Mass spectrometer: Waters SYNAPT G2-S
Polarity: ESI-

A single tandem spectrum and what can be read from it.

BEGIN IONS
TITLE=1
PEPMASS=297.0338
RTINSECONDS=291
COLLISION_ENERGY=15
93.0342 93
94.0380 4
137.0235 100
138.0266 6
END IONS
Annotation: Candidate ion formulas, none certain: C15H9N2O3S- 0.65. If right, neutral C15H10N2O3S, [M-H]-.
